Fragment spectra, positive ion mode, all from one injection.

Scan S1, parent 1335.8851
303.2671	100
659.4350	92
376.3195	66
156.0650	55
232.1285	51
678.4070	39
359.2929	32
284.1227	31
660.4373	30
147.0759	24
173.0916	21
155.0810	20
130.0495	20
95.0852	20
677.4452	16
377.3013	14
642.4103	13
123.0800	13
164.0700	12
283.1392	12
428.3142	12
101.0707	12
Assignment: Ion formula probably C70H123N6O18+. Another ion of the same compound would help confirm this. (p = 0.73). RT = 7.1 min.
Peak formulas, by exact mass: 95.0852 C7H11+; 101.0707 C4H9N2O+; 123.0800 C8H11O+; 130.0495 C5H8NO3+; 147.0759 C5H11N2O3+; 155.0810 C7H11N2O2+; 156.0650 C7H10NO3+; 164.0700 C9H10NO2+; 173.0916 C7H13N2O3+; 232.1285 C9H18N3O4+; 284.1227 C12H18N3O5+; 303.2671 C21H35O+; 359.2929 C24H39O2+; 376.3195 C24H42NO2+; 428.3142 C27H42NO3+

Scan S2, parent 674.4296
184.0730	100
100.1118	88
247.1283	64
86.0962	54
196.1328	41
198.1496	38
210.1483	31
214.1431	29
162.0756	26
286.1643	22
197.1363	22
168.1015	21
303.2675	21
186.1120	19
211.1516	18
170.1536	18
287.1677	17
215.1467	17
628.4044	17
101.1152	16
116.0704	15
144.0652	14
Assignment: Small ions: 170.1536 C10H20NO+, 144.0652 C6H10NO3+, 116.0704 C5H10NO2+, 100.1118 C6H14N+, 86.0962 C5H12N+. RT = 7.1 min

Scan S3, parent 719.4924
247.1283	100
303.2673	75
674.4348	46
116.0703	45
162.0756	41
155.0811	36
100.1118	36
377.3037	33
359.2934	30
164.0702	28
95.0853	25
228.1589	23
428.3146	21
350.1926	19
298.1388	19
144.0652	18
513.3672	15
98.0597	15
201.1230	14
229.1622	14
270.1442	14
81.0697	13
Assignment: Precursor loses C2H7N to 674.4348. Small ions: 155.0811 C7H11N2O2+, 144.0652 C6H10NO3+, 116.0703 C5H10NO2+, 100.1118 C6H14N+, 98.0597 C5H8NO+, 95.0853 C7H11+, 81.0697 C6H9+. RT = 7.3 min

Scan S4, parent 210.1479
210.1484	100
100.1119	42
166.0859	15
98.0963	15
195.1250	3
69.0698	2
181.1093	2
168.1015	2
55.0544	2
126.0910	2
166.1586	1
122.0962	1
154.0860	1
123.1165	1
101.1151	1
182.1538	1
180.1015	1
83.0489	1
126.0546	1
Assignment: Ion formula probably C12H20NO2+. May be an in-source fragment. (p = 0.81). RT = 7.8 min.
Peak formulas, by exact mass: 69.0698 C5H9+ (loss of C7H11NO2); 98.0963 C6H12N+ (loss of C6H8O2); 100.1119 C6H14N+ (loss of C6H6O2); 166.0859 C9H12NO2+ (loss of C3H8); 210.1484 C12H20NO2+ precursor

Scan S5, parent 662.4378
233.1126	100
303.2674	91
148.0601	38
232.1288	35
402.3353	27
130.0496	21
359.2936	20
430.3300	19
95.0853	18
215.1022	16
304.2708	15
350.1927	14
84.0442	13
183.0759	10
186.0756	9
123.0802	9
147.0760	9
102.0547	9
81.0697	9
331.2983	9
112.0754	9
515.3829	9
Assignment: Candidate ion formulas, none certain: C36H60N3O8+ (score 0.32, explains 100%). Small ions: 147.0760 C5H11N2O3+, 130.0496 C5H8NO3+, 123.0802 C8H11O+, 112.0754 C6H10NO+, 102.0547 C4H8NO2+, 95.0853 C7H11+, 84.0442 C4H6NO+, 81.0697 C6H9+. RT = 7.3 min

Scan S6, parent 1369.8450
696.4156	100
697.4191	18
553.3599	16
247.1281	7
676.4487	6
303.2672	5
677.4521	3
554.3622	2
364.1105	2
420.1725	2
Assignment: Ion formula probably C74H118N6NaO16+. Another ion of the same compound would help confirm this. Much of the strong signal is not assigned to this ion. RT = 7.3 min

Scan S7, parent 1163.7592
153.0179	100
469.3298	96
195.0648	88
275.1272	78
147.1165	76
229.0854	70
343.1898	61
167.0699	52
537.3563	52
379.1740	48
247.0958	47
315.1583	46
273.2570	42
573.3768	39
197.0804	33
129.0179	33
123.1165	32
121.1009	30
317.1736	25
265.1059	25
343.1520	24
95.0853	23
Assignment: Small ions: 147.1165 C11H15+, 123.1165 C9H15+, 121.1009 C9H13+, 95.0853 C7H11+. RT = 7.5 min

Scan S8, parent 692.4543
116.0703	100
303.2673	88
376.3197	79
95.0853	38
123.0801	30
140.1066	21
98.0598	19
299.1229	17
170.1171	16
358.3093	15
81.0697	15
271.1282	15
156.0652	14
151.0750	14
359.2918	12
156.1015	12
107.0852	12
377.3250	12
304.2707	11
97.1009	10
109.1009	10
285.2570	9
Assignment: Ion formula probably C35H66NO12+. A better scan would help confirm this. (p = 0.63). RT = 7.2 min.
Peak formulas, by exact mass: 81.0697 C6H9+; 95.0853 C7H11+; 97.1009 C7H13+; 107.0852 C8H11+; 109.1009 C8H13+; 123.0801 C8H11O+; 151.0750 C9H11O2+; 156.0652 C7H10NO3+; 156.1015 C8H14NO2+; 170.1171 C9H16NO2+; 285.2570 C21H33+; 303.2673 C21H35O+; 358.3093 C24H40NO+; 376.3197 C24H42NO2+

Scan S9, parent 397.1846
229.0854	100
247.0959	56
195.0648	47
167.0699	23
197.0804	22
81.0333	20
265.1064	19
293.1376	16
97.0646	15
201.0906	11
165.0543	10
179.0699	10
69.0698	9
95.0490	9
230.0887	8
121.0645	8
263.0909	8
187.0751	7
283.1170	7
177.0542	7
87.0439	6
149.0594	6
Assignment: Ion formula probably C20H29O8+. (p = 0.61). RT = 7.5 min.
Peak formulas, by exact mass: 69.0698 C5H9+; 81.0333 C5H5O+; 87.0439 C4H7O2+; 95.0490 C6H7O+; 97.0646 C6H9O+; 121.0645 C8H9O+; 149.0594 C9H9O2+; 165.0543 C9H9O3+; 167.0699 C9H11O3+; 177.0542 C10H9O3+; 179.0699 C10H11O3+; 187.0751 C12H11O2+; 195.0648 C10H11O4+; 197.0804 C10H13O4+; 201.0906 C13H13O2+ (loss of C7H16O6); 247.0959 C14H15O4+ (loss of C6H14O4); 263.0909 C14H15O5+ (loss of C6H14O3); 265.1064 C14H17O5+ (loss of C6H12O3); 283.1170 C14H19O6+ (loss of C6H10O2); 293.1376 C16H21O5+ (loss of C4H8O3)

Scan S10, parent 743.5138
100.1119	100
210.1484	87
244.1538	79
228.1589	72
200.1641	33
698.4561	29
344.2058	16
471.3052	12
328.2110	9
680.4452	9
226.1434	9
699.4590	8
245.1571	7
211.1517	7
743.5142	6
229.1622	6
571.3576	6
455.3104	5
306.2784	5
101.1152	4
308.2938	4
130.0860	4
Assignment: Precursor loses C2H7N to 698.4561. Small ions: 100.1119 C6H14N+. RT = 7.2 min

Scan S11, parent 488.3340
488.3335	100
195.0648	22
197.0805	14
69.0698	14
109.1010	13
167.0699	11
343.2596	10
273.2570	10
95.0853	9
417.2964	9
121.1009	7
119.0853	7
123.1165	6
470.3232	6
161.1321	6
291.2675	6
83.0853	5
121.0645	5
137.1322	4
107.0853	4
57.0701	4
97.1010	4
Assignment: Candidate ion formulas, none certain: C27H47NNaO5+ (score 0.16, explains 100%). Precursor loses H2O to 470.3232. Small ions: 161.1321 C12H17+, 137.1322 C10H17+, 123.1165 C9H15+, 121.1009 C9H13+, 121.0645 C8H9O+, 119.0853 C9H11+, 109.1010 C8H13+, 107.0853 C8H11+, 97.1010 C7H13+, 95.0853 C7H11+, 83.0853 C6H11+, 69.0698 C5H9+, 57.0701 C4H9+. RT = 7.5 min

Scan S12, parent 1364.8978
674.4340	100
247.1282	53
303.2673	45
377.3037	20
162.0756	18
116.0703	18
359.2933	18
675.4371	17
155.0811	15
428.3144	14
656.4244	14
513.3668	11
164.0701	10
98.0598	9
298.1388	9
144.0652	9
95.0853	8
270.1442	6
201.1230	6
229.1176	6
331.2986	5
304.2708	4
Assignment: C74H122N7O16+; most likely C37H59N3O8 as [2M+NH4]+. No structure assigned. Another ion of the same compound would help confirm this. (p = 0.84). RT = 7.3 min.
Peak formulas, by exact mass: 95.0853 C7H11+; 98.0598 C5H8NO+; 116.0703 C5H10NO2+; 144.0652 C6H10NO3+; 155.0811 C7H11N2O2+; 162.0756 C6H12NO4+; 164.0701 C9H10NO2+; 201.1230 C9H17N2O3+; 229.1176 C10H17N2O4+; 247.1282 C10H19N2O5+; 270.1442 C12H20N3O4+; 298.1388 C13H20N3O5+; 303.2673 C21H35O+; 331.2986 C23H39O+; 359.2933 C24H39O2+; 377.3037 C24H41O3+; 428.3144 C27H42NO3+

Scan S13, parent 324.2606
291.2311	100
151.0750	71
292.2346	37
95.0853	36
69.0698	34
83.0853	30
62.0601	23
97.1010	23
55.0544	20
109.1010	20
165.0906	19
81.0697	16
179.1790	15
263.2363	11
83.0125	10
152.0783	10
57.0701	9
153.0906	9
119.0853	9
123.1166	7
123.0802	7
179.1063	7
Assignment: Small ions: 123.1166 C9H15+, 123.0802 C8H11O+, 119.0853 C9H11+, 109.1010 C8H13+, 97.1010 C7H13+, 95.0853 C7H11+, 83.0853 C6H11+, 83.0125 C4H3O2+, 81.0697 C6H9+, 69.0698 C5H9+, 62.0601 C2H8NO+, 57.0701 C4H9+, 55.0544 C4H7+. RT = 8.3 min

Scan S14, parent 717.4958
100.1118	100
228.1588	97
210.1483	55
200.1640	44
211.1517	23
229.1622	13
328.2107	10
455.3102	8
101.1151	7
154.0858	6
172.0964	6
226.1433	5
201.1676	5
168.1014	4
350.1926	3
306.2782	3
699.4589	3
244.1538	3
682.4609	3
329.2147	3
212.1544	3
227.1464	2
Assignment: Small ions: 172.0964 C8H14NO3+, 154.0858 C8H12NO2+, 100.1118 C6H14N+. RT = 7.3 min

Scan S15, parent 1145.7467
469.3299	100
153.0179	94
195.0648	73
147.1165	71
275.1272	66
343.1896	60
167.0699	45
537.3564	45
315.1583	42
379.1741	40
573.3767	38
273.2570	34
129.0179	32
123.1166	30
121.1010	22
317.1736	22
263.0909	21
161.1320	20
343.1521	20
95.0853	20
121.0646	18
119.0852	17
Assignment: Small ions: 161.1320 C12H17+, 147.1165 C11H15+, 123.1166 C9H15+, 121.1010 C9H13+, 121.0646 C8H9O+, 119.0852 C9H11+, 95.0853 C7H11+. RT = 7.5 min

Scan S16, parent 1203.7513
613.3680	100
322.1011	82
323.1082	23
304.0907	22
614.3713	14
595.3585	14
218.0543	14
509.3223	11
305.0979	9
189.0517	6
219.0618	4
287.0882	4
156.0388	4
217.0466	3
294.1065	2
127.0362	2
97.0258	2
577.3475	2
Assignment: Ion formula probably C68H108NaO16+. (p = 0.81). RT = 7.5 min.
Peak formulas, by exact mass: 189.0517 C9H10NaO3+; 218.0543 C10H11NaO4+•; 219.0618 C10H12NaO4+; 304.0907 C14H17NaO6+•; 305.0979 C14H18NaO6+; 322.1011 C14H19NaO7+•; 323.1082 C14H20NaO7+; 509.3223 C30H46NaO5+

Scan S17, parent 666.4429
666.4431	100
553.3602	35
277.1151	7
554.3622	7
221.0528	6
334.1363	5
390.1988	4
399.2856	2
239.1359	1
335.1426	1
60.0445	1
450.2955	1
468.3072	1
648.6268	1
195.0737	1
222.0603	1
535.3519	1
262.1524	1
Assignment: C37H61N3NaO6+; most likely C37H61N3O6 as [M+Na]+. No structure assigned. Another ion of the same compound would help confirm this. (p = 0.77). RT = 8.4 min.
Peak formulas, by exact mass: 221.0528 C8H10N2NaO4+; 277.1151 C12H18N2NaO4+; 334.1363 C14H21N3NaO5+; 390.1988 C18H29N3NaO5+; 666.4431 C37H61N3NaO6+ precursor

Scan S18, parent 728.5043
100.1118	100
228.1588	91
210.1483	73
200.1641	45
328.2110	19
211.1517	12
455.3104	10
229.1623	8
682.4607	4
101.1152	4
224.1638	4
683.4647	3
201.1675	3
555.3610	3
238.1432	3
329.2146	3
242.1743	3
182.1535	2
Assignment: Ion formula probably C38H70N3O10+. Another ion of the same compound would help confirm this. (p = 0.76). RT = 8.3 min.
Peak formulas, by exact mass: 100.1118 C6H14N+; 200.1641 C11H22NO2+; 210.1483 C12H20NO2+; 228.1588 C12H22NO3+; 328.2110 C17H30NO5+; 455.3104 C24H43N2O6+; 682.4607 C36H64N3O9+ (loss of C2H6O)

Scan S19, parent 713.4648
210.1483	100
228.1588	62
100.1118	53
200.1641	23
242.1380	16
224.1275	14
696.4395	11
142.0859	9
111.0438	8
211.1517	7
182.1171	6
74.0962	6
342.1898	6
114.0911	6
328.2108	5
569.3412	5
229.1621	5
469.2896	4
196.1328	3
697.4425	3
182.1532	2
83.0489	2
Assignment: Ion formula probably C44H64NaO6+. What was isolated is the M+2 isotope of that ion. RT = 7.3 min

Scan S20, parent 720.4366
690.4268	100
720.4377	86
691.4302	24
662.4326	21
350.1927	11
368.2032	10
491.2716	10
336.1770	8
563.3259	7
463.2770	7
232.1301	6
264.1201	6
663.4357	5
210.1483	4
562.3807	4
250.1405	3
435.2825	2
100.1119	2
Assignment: Ion formula probably C36H63N3NaO10+. Another ion of the same compound would help confirm this. (p = 0.65). RT = 7.7 min.
Peak formulas, by exact mass: 232.1301 C12H19NNaO2+; 264.1201 C12H19NNaO4+; 463.2770 C23H40N2NaO6+; 491.2716 C24H40N2NaO7+; 662.4326 C34H61N3NaO8+ (loss of C2H2O2); 690.4268 C35H61N3NaO9+ (loss of CH2O); 720.4377 C36H63N3NaO10+ precursor

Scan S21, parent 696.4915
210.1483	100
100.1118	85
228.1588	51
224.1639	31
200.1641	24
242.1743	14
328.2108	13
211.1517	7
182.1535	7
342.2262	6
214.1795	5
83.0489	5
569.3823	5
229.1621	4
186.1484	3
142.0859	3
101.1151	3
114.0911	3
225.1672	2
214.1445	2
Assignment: Ion formula probably C39H71NO7P+. Another ion of the same compound would help confirm this. (p = 0.64). RT = 8.5 min.
Peak formulas, by exact mass: 83.0489 C5H7O+; 100.1118 C6H14N+; 182.1535 C11H20NO+; 200.1641 C11H22NO2+; 210.1483 C12H20NO2+; 214.1795 C12H24NO2+; 224.1639 C13H22NO2+; 228.1588 C12H22NO3+; 242.1743 C13H24NO3+

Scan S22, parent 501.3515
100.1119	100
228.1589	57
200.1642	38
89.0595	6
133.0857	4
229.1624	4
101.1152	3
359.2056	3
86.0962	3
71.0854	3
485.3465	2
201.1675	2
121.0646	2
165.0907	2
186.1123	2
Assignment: Candidate ion formulas, none certain: C26H49N2O7+ (score 0.45, explains 87%). Small ions: 100.1119 C6H14N+, 89.0595 C4H9O2+. RT = 7.1 min

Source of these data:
Source: Alternaria
Mass spectrometer: Q Exactive
Study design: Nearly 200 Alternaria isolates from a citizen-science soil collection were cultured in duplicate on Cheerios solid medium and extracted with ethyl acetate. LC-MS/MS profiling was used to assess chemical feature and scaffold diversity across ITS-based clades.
Time: 3 weeks
Extract: ethyl acetate
Method: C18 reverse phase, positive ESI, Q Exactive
Material: fungal culture extract
Project: Chemical and Genetic Fungal Diversity
Tags: LCMS, ALTERNARIA
Repository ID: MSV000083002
